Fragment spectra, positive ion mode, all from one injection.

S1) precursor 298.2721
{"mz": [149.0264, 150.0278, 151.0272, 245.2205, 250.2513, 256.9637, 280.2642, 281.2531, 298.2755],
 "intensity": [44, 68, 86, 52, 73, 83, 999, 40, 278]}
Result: Peaks explained: 280.2642 C18H34NO+, 250.2513 C17H32N+. Likely formula C18H35NO2 ([M+H]+, ion C18H36NO2+). Confidence 0.93. Eluted at 1.3 min.

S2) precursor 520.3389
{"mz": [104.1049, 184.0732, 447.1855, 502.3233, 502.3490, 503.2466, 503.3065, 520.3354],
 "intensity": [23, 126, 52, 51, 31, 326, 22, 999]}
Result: Ion formula C26H51NO7P+; adduct and structure open. This scan alone may not settle the call. Eluted at 1.4 min.

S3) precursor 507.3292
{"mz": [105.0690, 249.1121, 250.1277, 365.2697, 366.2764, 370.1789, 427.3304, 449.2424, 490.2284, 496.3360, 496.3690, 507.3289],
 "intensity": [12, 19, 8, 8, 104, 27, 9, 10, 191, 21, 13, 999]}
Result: Ion formula probably C27H48NaO7+. Another ion of the same compound would help confirm this. Eluted at 1.6 min.

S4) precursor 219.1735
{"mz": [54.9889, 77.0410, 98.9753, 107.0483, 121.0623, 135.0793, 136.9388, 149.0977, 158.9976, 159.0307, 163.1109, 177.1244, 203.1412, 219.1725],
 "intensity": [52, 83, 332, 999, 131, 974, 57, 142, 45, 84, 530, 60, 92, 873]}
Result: Ranked ion formulas (unconfirmed): C15H23O+, score 0.65. Under C15H23O+: main product ions: 135.0793 C9H11O+, 107.0483 C7H7O+. Precursor loses C4H8 to 163.1109. Eluted at 1.0 min.

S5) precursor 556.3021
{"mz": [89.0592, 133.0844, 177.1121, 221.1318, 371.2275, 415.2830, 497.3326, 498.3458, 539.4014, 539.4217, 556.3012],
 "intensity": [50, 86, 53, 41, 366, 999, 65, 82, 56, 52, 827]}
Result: Ion formula probably C28H47NO8P+. Likely class: Glycerophospholipids. Confidence 0.75. Eluted at 1.5 min.

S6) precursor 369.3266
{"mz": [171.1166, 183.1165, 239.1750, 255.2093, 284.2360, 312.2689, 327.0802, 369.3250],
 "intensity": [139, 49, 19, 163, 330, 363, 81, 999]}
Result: Fragments: 312.2689 C22H34N+, 284.2360 C20H30N+, 255.2093 C19H27+, 171.1166 C13H15+. Likely formula C25H40N2 ([M+H]+, ion C25H41N2+). Confidence 0.88. Eluted at 1.4 min.

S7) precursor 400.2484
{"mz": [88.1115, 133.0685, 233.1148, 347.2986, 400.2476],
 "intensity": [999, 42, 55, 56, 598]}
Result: Ion formula probably C22H35NNaO4+. Another ion of the same compound would help confirm this. Confidence 0.61. Eluted at 1.0 min.

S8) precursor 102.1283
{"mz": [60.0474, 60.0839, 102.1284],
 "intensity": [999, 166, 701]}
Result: Ion formula probably C6H16N+. Eluted at 1.4 min.

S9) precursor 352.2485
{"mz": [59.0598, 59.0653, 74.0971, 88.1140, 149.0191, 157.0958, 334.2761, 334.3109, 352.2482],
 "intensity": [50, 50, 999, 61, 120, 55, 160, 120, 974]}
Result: Ion formula C20H34NO4+; adduct and structure open. This scan alone may not settle the call. Confidence 0.95. Eluted at 1.5 min.

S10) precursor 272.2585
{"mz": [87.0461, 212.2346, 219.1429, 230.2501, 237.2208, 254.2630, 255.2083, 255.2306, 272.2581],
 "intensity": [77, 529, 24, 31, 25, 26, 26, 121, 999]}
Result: Ion formula C16H34NO2+; adduct and structure open. This scan alone may not settle the call. Eluted at 1.3 min.

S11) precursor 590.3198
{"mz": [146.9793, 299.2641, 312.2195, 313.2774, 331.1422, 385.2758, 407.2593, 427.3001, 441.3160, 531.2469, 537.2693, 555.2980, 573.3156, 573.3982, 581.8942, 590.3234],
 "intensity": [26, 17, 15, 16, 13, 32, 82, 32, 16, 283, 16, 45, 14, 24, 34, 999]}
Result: Main product ions: 531.2469 C27H41NaO7P+, 407.2593 C27H35O3+, 331.1422 C17H25NaO3P+. Tentatively the lipid LPC 22:6 (C30H50NO7P, [M+Na]+). Confidence 0.59. Eluted at 1.2 min.

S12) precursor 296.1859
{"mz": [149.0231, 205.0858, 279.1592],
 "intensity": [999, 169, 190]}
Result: Fragments: 279.1592 C16H23O4+, 149.0231 C8H5O3+. Tentatively Dibutyl phthalate, CCCCOC(=O)c1ccccc1C(=O)OCCCC or a related isomer (C16H22O4, [M+NH4]+). Likely class: Benzene and substituted derivatives. Confidence 0.53. Eluted at 1.5 min.
Candidates for C16H22O4 [M+NH4]+, with the chance of each: Dibutyl phthalate, CCCCOC(=O)c1ccccc1C(=O)OCCCC (53%); Diisobutyl phthalate, CC(C)COC(=O)c1ccccc1C(=O)OCC(C)C (3%); other (44%)

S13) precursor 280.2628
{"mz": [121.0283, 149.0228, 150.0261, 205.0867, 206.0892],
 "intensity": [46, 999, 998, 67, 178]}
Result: Ion formula C18H34NO+; adduct and structure open. Another ion of the same compound would help confirm this. Much of the strong signal is not assigned to this ion. Eluted at 1.3 min.

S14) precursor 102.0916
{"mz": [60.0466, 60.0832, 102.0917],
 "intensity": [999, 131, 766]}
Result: Ion formula probably C5H12NO+. Eluted at 1.0 min.

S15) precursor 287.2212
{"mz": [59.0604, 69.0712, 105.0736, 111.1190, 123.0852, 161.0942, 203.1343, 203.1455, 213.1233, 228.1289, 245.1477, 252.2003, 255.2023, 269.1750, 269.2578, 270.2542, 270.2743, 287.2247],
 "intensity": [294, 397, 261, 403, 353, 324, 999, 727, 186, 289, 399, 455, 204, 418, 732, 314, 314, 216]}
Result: Ion formula probably C16H31O4+. This scan alone may not settle the call. Eluted at 1.6 min.

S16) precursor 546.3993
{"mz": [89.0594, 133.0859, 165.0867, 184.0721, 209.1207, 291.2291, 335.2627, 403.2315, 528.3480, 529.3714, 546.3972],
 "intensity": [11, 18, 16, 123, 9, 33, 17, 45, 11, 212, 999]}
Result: Precursor loses NH3 to 529.3714. Small ions: 133.0859 C6H13O3+, 89.0594 C4H9O2+. Eluted at 1.4 min.

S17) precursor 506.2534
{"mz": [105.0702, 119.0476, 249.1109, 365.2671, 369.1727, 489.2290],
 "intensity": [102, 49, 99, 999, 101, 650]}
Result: Small ions: 105.0702 C8H9+. Eluted at 1.4 min.

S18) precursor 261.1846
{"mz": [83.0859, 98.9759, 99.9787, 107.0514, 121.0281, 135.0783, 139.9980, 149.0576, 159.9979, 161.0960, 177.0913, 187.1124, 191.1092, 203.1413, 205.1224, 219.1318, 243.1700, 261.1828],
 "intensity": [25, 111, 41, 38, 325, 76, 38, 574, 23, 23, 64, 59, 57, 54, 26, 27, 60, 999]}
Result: Ion formula probably C17H25O2+. The call may need more than this one scan. Eluted at 1.6 min.

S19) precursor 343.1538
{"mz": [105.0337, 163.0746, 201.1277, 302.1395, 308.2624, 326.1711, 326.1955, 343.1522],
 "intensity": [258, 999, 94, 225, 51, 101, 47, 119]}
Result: Likely Di(propylene glycol) dibenzoate, CC(COCC(C)OC(=O)c1ccccc1)OC(=O)c1ccccc1 or a close isomer (C20H22O5, [M+H]+). This scan alone may not settle the call. Confidence 0.71. Eluted at 1.0 min.
Candidates for C20H22O5 [M+H]+, with the chance of each: Di(propylene glycol) dibenzoate, CC(COCC(C)OC(=O)c1ccccc1)OC(=O)c1ccccc1 (42%); 2-(2-benzoyloxypropoxy)propyl benzoate, CC(COC(=O)c1ccccc1)OCC(C)OC(=O)c1ccccc1 (6%); 3-(3-benzoyloxypropoxy)propyl benzoate, O=C(OCCCOCCCOC(=O)c1ccccc1)c1ccccc1 (5%); other (47%)

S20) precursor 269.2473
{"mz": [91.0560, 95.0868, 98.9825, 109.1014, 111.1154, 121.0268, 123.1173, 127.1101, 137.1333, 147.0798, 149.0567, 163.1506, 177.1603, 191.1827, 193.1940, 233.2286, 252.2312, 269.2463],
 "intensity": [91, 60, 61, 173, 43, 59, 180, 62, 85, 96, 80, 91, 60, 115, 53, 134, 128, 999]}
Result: Ion formula probably C17H33O2+. This scan alone may not settle the call. Eluted at 1.1 min.

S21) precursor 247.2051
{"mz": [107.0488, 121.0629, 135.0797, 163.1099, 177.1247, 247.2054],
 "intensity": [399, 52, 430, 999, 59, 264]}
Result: Assigned ions: 135.0797 C9H11O+, 107.0488 C7H7O+. Ion formula probably C17H27O+. Eluted at 1.6 min.

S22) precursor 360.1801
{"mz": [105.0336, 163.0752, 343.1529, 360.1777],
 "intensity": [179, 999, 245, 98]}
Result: Peaks explained: 343.1529 C20H23O5+, 163.0752 C10H11O2+, 105.0336 C7H5O+. Tentatively Di(propylene glycol) dibenzoate, CC(COCC(C)OC(=O)c1ccccc1)OC(=O)c1ccccc1 or a related isomer (C20H22O5, [M+NH4]+). Confidence 0.58. Eluted at 1.0 min.
Candidates for C20H22O5 [M+NH4]+, with the chance of each: Di(propylene glycol) dibenzoate, CC(COCC(C)OC(=O)c1ccccc1)OC(=O)c1ccccc1 (40%); 3-(3-benzoyloxypropoxy)propyl benzoate, O=C(OCCCOCCCOC(=O)c1ccccc1)c1ccccc1 (8%); 2-(2-benzoyloxypropoxy)propyl benzoate, CC(COC(=O)c1ccccc1)OCC(C)OC(=O)c1ccccc1 (4%); 2-(1-benzoyloxypropan-2-yloxy)propyl benzoate, CC(COC(=O)c1ccccc1)OC(C)COC(=O)c1ccccc1 (3%); other (45%)

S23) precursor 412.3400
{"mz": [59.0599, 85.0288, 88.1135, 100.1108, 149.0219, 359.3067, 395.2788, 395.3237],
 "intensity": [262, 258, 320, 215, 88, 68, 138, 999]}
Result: Small ions: 85.0288 C4H5O2+, 59.0599 C2H7N2+. Eluted at 1.4 min.

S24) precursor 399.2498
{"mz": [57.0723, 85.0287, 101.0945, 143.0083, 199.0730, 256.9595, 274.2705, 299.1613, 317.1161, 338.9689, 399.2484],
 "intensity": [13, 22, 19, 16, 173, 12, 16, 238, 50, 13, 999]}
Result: Tentatively Tri(butoxyethyl)phosphate, CCCCOCCOP(=O)(OCCOCCCC)OCCOCCCC or a related isomer (C18H39O7P, [M+H]+). Likely class: Organic phosphoric acids and derivatives. This scan alone may not settle the call. Confidence 0.53. Eluted at 1.1 min.
Candidates for C18H39O7P [M+H]+, with the chance of each: Tri(butoxyethyl)phosphate, CCCCOCCOP(=O)(OCCOCCCC)OCCOCCCC (12%); other (88%)

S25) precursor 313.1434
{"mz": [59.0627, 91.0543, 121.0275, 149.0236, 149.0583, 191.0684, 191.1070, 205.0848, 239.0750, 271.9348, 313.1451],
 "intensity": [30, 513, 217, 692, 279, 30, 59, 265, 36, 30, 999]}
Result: Fragments: 205.0848 C12H13O3+, 149.0236 C8H5O3+, 121.0275 C7H5O2+, 91.0543 C7H7+. Tentatively Benzyl butyl phthalate, CCCCOC(=O)c1ccccc1C(=O)OCc1ccccc1 or a related isomer (C19H20O4, [M+H]+). Likely class: Benzene and substituted derivatives. Confidence 0.70. Eluted at 1.4 min.
Candidates for C19H20O4 [M+H]+, with the chance of each: Benzyl butyl phthalate, CCCCOC(=O)c1ccccc1C(=O)OCc1ccccc1 (70%); other (30%)

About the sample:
Organism or sample type: Mus musculus
Strain: C57BL/6
Time: 16 weeks of age
Treatment: high-fat diet plus streptozotocin
Material: dorsal root ganglia
Data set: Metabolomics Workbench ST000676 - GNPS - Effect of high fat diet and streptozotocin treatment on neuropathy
